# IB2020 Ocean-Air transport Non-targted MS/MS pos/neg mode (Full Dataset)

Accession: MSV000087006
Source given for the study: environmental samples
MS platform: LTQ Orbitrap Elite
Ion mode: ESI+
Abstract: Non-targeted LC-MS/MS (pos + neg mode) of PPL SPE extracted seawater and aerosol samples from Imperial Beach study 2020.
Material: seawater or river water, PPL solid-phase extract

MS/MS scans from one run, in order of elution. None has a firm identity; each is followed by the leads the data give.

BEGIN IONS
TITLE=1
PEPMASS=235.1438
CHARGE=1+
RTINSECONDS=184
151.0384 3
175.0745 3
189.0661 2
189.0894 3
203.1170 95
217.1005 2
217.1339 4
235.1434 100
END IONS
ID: Mass differences fit CH4O to 203.1170. Best ion formula, uncertain: C13H19N2O2+. Estimated probability 0.84.

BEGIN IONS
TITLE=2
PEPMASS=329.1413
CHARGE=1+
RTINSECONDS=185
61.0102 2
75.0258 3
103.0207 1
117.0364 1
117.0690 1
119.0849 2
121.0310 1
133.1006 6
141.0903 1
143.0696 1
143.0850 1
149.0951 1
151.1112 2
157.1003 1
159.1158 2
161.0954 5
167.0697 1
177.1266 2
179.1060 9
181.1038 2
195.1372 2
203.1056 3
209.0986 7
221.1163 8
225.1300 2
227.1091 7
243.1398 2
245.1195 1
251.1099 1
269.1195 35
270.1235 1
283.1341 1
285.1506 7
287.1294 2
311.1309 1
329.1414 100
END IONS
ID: Mass differences fit CO2 to 285.1506, C2H4O2 to 269.1195. By mass alone: 133.1006 C10H13+, 119.0849 C9H11+. Ranked ion formulas (unconfirmed): C16H25O5S+, score 0.78. The first would be C16H24O5S as [M+H]+.

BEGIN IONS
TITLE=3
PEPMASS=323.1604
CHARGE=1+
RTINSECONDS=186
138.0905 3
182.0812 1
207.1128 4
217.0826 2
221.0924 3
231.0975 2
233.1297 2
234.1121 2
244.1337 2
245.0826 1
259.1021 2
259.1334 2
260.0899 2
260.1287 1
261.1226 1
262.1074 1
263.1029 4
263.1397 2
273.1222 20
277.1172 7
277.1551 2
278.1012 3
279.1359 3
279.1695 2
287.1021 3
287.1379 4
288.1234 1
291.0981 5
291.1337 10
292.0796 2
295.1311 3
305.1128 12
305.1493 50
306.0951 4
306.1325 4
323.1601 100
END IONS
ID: Mass differences fit H2O to 305.1493, CH4O to 291.1337, C2H6O to 277.1172. Best ion formula, uncertain: C16H23N2O5+. Estimated probability 0.59.

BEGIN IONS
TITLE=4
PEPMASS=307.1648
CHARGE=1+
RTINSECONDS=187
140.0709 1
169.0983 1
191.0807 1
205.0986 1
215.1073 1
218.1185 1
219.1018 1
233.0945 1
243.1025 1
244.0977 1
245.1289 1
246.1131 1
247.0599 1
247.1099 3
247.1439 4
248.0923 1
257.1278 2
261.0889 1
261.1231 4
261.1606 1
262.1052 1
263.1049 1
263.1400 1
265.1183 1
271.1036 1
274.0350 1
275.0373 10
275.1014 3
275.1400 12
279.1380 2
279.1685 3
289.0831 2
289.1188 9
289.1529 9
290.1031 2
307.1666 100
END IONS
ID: Mass differences fit H2O to 289.1529, CO to 279.1685, C2H6O to 261.1231, C2H4O2 to 247.1439. C16H23N2O4+; most likely C16H22N2O4 as [M+H]+. No structure assigned. Estimated probability 0.77.

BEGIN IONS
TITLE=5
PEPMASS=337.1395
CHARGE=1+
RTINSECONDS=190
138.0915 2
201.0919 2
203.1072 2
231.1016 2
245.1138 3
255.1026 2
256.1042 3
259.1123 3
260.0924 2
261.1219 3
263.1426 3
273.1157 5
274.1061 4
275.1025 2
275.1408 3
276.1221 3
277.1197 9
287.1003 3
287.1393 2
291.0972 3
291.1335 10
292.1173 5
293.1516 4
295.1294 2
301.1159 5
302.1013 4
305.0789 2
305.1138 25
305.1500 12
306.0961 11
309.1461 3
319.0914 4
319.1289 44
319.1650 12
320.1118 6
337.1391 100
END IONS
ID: Mass differences fit H2O to 319.1289, CH5N to 306.0961, CH4O to 305.1138, CH2O2 to 291.1335. Best ion formula, uncertain: C16H21N2O6+. Estimated probability 0.81.

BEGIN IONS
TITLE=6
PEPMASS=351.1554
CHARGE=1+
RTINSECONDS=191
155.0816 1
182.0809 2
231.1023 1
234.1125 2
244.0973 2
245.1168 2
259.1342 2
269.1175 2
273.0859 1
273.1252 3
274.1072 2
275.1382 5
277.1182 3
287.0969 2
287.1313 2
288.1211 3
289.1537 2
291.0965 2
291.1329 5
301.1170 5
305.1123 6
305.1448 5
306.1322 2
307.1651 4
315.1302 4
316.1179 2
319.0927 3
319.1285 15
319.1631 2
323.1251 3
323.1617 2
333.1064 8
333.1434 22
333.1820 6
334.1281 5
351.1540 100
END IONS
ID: Mass differences fit NH3 to 334.1281, H2O to 333.1434, CH4O to 319.1285, C2H6O to 305.1123. Best ion formula, uncertain: C17H23N2O6+. Estimated probability 0.75.

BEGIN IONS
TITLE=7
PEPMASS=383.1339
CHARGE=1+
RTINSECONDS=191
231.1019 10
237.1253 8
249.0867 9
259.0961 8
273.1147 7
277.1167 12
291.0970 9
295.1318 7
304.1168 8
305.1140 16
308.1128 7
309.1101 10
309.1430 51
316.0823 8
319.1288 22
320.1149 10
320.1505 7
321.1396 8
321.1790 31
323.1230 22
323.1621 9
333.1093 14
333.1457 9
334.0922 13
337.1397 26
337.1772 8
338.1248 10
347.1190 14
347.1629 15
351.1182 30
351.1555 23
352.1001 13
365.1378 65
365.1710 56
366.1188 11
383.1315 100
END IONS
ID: Best ion formula, uncertain: C18H23O9+. The call may need more than this one scan.

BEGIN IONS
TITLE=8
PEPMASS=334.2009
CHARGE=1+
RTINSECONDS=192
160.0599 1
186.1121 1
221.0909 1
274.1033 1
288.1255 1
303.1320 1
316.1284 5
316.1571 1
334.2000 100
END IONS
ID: The ion is C19H28NO4+. This scan alone may not settle the call.

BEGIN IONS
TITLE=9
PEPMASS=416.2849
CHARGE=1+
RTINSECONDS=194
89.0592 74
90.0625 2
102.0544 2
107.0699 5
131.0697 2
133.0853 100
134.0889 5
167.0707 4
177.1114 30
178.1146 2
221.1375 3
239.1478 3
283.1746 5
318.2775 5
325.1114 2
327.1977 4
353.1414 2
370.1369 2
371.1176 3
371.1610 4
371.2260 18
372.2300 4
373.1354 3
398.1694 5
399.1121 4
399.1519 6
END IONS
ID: Mass differences fit C2H7N to 371.2260. C18H42NO9+; most likely C18H38O9 as [M+NH4]+. No structure assigned. Estimated probability 0.82.
Possible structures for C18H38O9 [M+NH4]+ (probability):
41% 3,6,9,12,15,18,21,24-octaoxahexacosan-1-ol, CCOCCOCCOCCOCCOCCOCCOCCOCCO
59% something else

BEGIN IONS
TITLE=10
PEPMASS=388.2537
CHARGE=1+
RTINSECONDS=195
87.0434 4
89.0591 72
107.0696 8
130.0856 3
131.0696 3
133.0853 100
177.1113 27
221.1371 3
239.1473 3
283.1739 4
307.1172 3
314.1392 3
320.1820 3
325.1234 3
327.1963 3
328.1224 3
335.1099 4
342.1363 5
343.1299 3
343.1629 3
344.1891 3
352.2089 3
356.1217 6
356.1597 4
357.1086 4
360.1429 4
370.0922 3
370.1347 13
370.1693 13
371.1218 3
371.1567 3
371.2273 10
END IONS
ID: Mass differences fit NH3 to 371.2273. Likely Octaethylene glycol, OCCOCCOCCOCCOCCOCCOCCOCCO (C16H34O9, [M+NH4]+). Estimated probability 0.84.
Possible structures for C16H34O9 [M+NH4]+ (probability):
84% Octaethylene glycol, OCCOCCOCCOCCOCCOCCOCCOCCO
16% something else

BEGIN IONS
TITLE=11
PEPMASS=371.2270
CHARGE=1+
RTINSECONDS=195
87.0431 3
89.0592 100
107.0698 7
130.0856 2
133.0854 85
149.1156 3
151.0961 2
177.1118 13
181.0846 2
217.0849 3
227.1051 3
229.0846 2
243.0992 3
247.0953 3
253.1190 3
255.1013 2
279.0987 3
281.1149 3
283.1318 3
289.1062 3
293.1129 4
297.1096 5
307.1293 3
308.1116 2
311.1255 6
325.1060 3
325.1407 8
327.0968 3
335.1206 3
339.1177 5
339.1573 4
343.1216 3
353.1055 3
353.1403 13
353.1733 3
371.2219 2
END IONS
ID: Tentatively Octaethylene glycol, OCCOCCOCCOCCOCCOCCOCCOCCO (C16H34O9, [M+H]+). This scan alone may not settle the call. Estimated probability 0.61.
Possible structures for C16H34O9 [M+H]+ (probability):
61% Octaethylene glycol, OCCOCCOCCOCCOCCOCCOCCOCCO
39% something else

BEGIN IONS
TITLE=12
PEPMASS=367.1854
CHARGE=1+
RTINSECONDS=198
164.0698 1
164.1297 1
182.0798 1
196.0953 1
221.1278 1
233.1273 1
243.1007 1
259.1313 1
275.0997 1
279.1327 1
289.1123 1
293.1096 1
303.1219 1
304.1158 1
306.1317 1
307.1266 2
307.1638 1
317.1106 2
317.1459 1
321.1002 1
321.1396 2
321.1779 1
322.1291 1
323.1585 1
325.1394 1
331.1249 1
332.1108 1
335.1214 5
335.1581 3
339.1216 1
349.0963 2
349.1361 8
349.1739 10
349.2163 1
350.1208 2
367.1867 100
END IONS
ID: Mass differences fit H2O to 349.1739, CH4O to 335.1581, C3H6 to 325.1394. Best ion formula, uncertain: C21H28NaO4+.

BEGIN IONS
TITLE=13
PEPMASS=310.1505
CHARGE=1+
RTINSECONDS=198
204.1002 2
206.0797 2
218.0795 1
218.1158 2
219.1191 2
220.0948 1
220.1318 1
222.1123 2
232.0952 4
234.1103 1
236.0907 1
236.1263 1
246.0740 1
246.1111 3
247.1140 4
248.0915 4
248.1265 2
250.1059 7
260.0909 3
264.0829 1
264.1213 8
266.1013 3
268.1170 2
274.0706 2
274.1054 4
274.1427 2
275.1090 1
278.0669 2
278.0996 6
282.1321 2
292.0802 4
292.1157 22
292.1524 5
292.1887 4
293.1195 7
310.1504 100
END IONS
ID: Unknown.

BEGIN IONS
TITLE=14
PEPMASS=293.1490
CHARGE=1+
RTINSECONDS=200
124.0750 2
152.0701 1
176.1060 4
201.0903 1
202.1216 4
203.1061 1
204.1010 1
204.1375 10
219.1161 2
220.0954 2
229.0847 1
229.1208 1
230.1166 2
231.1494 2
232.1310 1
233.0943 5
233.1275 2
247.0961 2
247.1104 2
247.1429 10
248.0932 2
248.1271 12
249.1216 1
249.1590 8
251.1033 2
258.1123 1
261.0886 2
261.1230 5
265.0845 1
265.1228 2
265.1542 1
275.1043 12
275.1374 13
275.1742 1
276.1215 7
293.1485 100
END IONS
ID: Mass differences fit H2O to 275.1374, CO2 to 249.1590, CH3NO to 248.1271, CH2O2 to 247.1429. C15H21N2O4+; most likely C15H20N2O4 as [M+H]+. No structure assigned. Estimated probability 0.75.
Possible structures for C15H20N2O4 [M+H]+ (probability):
10% Epiderstatin, CC1CC(C)C(O)=NC1=CC(=O)CC1CC(=O)N=C(O)C1
6% Bripiodionen, CC(C)C1OC(=C2C(=O)C(CC(N)=O)N=C2O)C=CC1C
84% something else

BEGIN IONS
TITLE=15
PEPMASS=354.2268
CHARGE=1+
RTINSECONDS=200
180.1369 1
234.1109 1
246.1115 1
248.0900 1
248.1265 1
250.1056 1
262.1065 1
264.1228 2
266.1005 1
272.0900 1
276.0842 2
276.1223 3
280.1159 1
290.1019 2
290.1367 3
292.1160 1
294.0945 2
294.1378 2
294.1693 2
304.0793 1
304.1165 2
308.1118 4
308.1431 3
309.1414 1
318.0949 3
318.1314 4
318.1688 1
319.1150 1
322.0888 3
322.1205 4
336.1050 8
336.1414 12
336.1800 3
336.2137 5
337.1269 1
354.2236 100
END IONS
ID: Mass differences fit H2O to 336.2137. Best ion formula, uncertain: C19H32NO5+. The call may need more than this one scan.

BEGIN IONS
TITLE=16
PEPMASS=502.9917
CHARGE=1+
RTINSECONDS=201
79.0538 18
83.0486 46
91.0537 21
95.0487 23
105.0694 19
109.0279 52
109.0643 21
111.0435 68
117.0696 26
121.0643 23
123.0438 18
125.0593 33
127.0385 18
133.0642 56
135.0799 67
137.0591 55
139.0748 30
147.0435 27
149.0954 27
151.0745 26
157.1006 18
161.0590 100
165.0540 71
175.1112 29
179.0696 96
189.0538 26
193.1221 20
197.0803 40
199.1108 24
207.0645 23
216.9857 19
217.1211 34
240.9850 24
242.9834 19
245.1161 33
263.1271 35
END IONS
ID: By mass alone: 157.1006 C12H13+, 117.0696 C9H9+, 105.0694 C8H9+, 91.0537 C7H7+, 79.0538 C6H7+. Commonly read as 91.0537 (benzyl or tropylium), though other structures fit.
